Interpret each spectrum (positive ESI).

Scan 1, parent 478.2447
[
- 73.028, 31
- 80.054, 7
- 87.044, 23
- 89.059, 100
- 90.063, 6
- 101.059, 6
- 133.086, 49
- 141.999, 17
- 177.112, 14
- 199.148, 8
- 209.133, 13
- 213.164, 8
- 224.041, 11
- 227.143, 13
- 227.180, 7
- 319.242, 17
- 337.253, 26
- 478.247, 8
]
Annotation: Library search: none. Formula candidates: C25H36NO8+, score 0.72. If C25H36NO8+: fragments: 337.253 C24H33O+, 319.242 C24H31+, 227.180 C17H23+, 227.143 C16H19O+, 224.041 C6H10NO8+, 213.164 C16H21+, 209.133 C16H17+, 199.148 C15H19+, 177.112 C8H17O4+, 133.086 C6H13O3+, 101.059 C5H9O2+, 89.059 C4H9O2+, 87.044 C4H7O2+, 73.028 C3H5O2+. RT 7.2 min.

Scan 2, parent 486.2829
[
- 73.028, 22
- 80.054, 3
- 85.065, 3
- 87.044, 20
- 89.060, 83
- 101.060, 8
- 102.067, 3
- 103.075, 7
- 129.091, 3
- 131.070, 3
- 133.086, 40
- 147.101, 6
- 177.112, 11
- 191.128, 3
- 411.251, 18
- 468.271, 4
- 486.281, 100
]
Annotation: [M+Na]+ of C26H41NO6; best candidate, uncertain: 7-oxo-glycodeoxycholate, CC(CCC(=O)NCC(=O)O)C1CCC2C3C(=O)CC4CC(O)CCC4(C)C3CC(O)C12C. Class: Steroids and steroid derivatives. This ion alone may not settle the call. RT 7.3 min.
Assigned peaks: 486.281 C26H41NNaO6+ (precursor) | 468.271 C26H39NNaO5+ | 411.251 C24H36NaO4+ | 147.101 C7H15O3+ | 103.075 C5H11O2+ | 101.060 C5H9O2+ | 87.044 C4H7O2+ | 73.028 C3H5O2+

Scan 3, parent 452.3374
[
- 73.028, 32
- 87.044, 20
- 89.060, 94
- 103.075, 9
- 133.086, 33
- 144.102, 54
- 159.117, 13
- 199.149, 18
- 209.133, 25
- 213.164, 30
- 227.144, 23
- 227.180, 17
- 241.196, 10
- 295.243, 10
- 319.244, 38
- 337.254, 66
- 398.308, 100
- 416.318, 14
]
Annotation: Ion C26H46NO5+, likely [M+H]+ of C26H45NO5; structure open. Class: Steroids and steroid derivatives. RT 7.3 min.
Assigned peaks: 337.254 C24H33O+ | 319.244 C24H31+ | 241.196 C18H25+ | 227.180 C17H23+ | 227.144 C16H19O+ | 213.164 C16H21+ | 209.133 C16H17+ | 199.149 C15H19+ | 159.117 C12H15+ | 144.102 C7H14NO2+ | 103.075 C5H11O2+ | 87.044 C4H7O2+ | 73.028 C3H5O2+

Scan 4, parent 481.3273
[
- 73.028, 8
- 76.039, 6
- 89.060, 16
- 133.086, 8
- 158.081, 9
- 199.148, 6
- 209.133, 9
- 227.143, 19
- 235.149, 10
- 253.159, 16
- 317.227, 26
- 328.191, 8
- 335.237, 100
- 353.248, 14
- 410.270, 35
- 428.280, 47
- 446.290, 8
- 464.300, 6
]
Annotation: [M+NH4]+ of C26H41NO6; best candidate, uncertain: 7-oxo-glycodeoxycholate, CC(CCC(=O)NCC(=O)O)C1CCC2C3C(=O)CC4CC(O)CCC4(C)C3CC(O)C12C. RT 7.3 min.
Assigned peaks: 464.300 C26H42NO6+ | 446.290 C26H40NO5+ | 428.280 C26H38NO4+ | 410.270 C26H36NO3+ | 353.248 C24H33O2+ | 335.237 C24H31O+ | 317.227 C24H29+ | 253.159 C18H21O+ | 235.149 C18H19+ | 227.143 C16H19O+ | 209.133 C16H17+ | 199.148 C15H19+ | 158.081 C7H12NO3+ | 76.039 C2H6NO2+ | 73.028 C3H5O2+
Ranked candidates for C26H41NO6 [M+NH4]+: 59% 7-oxo-glycodeoxycholate, CC(CCC(=O)NCC(=O)O)C1CCC2C3C(=O)CC4CC(O)CCC4(C)C3CC(O)C12C | 41% something else

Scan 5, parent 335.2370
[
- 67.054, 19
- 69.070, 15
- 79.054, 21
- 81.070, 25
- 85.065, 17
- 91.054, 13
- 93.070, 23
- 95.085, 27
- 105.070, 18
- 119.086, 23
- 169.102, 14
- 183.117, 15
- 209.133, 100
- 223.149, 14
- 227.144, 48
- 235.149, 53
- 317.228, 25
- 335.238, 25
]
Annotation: Tentative composition C24H31O+. RT 7.3 min.
Assigned peaks: 335.238 C24H31O+ (precursor) | 317.228 C24H29+ | 235.149 C18H19+ | 223.149 C17H19+ | 209.133 C16H17+ | 183.117 C14H15+ | 169.102 C13H13+ | 119.086 C9H11+ | 105.070 C8H9+ | 95.085 C7H11+ | 93.070 C7H9+ | 91.054 C7H7+ | 85.065 C5H9O+ | 81.070 C6H9+ | 79.054 C6H7+ | 69.070 C5H9+ | 67.054 C5H7+

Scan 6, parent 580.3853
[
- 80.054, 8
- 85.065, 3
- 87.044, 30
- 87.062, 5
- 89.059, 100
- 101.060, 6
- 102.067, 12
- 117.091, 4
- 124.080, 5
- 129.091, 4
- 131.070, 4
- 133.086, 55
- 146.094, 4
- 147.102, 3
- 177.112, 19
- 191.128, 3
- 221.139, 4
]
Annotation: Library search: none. Formula candidates: C32H54NO8+, score 0.74. If C32H54NO8+: assigned ions: 131.070 C6H11O3+, 129.091 C7H13O2+, 101.060 C5H9O2+, 87.044 C4H7O2+. RT 7.4 min.

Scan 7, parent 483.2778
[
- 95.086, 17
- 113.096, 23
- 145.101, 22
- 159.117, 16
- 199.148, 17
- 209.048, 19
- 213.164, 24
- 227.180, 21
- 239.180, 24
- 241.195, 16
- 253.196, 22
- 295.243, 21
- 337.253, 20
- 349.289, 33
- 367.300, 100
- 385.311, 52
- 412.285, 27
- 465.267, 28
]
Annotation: Ion C26H43O6S+, likely [M+H-2H2O]+ of C26H46O8S; structure open. Class: Steroids and steroid derivatives. RT 7.4 min.
Assigned peaks: 465.267 C26H41O5S+ | 385.311 C26H41O2+ | 337.253 C24H33O+ | 295.243 C22H31+ | 253.196 C19H25+ | 241.195 C18H25+ | 239.180 C18H23+ | 227.180 C17H23+ | 213.164 C16H21+ | 209.048 C7H13O5S+ | 199.148 C15H19+ | 159.117 C12H15+ | 145.101 C11H13+ | 113.096 C7H13O+ | 95.086 C7H11+
Ranked candidates for C26H46O8S [M+H-2H2O]+: 14% CC(CCC(CCO)OS(=O)(=O)O)C1CCC2C3C(O)CC4CC(O)CCC4(C)C3CC(O)C12C | 11% CC(CCC(O)CCOS(=O)(=O)O)C1CCC2C3C(O)CC4CC(O)CCC4(C)C3CC(O)C12C (in silico) | 75% something else

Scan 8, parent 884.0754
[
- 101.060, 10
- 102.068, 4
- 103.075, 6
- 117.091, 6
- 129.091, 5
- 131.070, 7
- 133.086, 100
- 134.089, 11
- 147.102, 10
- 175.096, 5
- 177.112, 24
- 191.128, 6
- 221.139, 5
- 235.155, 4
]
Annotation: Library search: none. No confident formula. Small ions: 147.102 C7H15O3+, 133.086 C6H13O3+, 131.070 C6H11O3+, 117.091 C6H13O2+, 103.075 C5H11O2+, 101.060 C5H9O2+. RT 7.4 min.

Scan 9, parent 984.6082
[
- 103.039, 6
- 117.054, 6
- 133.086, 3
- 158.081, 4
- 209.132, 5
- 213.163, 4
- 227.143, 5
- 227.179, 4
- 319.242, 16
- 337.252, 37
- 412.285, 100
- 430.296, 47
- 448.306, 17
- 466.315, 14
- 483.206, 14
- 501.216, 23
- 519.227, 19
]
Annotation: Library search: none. No confident formula. Small ions: 117.054 C5H9O3+, 103.039 C4H7O3+. RT 7.4 min.

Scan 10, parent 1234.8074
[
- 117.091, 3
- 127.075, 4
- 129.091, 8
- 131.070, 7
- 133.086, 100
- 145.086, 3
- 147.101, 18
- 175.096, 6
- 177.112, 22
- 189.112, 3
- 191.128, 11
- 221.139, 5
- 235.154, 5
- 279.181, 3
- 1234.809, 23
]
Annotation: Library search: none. No confident formula. Small ions: 147.101 C7H15O3+, 133.086 C6H13O3+, 131.070 C6H11O3+, 129.091 C7H13O2+. RT 7.5 min.

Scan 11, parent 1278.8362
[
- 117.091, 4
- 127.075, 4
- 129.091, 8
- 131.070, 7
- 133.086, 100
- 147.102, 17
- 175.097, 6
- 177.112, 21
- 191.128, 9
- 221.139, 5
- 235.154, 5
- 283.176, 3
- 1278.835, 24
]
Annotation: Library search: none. No confident formula. Small ions: 147.102 C7H15O3+, 133.086 C6H13O3+, 131.070 C6H11O3+, 129.091 C7H13O2+. RT 7.5 min.

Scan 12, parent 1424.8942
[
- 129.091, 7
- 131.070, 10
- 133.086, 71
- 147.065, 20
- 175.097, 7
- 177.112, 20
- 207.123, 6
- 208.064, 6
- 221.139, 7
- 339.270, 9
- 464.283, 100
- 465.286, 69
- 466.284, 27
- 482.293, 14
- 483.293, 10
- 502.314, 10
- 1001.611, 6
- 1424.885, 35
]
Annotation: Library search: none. No confident formula. Small ions: 133.086 C6H13O3+, 131.070 C6H11O3+, 129.091 C7H13O2+. RT 7.7 min.

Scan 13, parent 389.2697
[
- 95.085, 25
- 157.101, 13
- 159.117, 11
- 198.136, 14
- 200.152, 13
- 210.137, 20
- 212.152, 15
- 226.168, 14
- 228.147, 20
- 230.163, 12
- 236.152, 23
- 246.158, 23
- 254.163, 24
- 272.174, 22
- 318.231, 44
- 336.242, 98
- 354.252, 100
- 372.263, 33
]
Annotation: Ion formula C24H37O4+; adduct and structure open. RT 7.7 min.

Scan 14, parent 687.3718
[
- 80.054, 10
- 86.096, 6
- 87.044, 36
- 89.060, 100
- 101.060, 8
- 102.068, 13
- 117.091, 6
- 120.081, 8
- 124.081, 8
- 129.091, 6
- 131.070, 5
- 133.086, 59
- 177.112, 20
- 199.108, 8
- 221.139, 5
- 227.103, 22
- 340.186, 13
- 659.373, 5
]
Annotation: Tentative composition C36H56NaO11+. RT 7.7 min.
Assigned peaks: 221.139 C10H21O5+ | 177.112 C8H17O4+ | 133.086 C6H13O3+ | 131.070 C6H11O3+ | 129.091 C7H13O2+ | 117.091 C6H13O2+ | 101.060 C5H9O2+ | 89.060 C4H9O2+ | 87.044 C4H7O2+
Ranked candidates for C36H56O11 [M+Na]+: 10% Medicagenic acid 3-O-beta-D-glucoside, CC1(C)CCC2(C(=O)O)CCC3(C)C(=CCC4C5(C)CC(O)C(OC6OC(CO)C(O)C(O)C6O)C(C)(C(=O)O)C5CCC43C)C2C1 | 90% something else

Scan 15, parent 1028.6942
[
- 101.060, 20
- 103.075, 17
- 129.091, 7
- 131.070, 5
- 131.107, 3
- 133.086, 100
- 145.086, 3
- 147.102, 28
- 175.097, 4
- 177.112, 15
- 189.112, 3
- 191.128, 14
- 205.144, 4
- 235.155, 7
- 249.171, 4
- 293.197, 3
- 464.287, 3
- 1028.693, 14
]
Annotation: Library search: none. No confident formula. Small ions: 147.102 C7H15O3+, 133.086 C6H13O3+, 131.070 C6H11O3+, 129.091 C7H13O2+, 103.075 C5H11O2+, 101.060 C5H9O2+. RT 7.8 min.

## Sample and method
Organism or sample type: Burkholderia
MS platform: Orbitrap ID-X
Extract: XAD resin
Medium: 2S4G
Method: Orbitrap ID-X LC-MS/MS
Title: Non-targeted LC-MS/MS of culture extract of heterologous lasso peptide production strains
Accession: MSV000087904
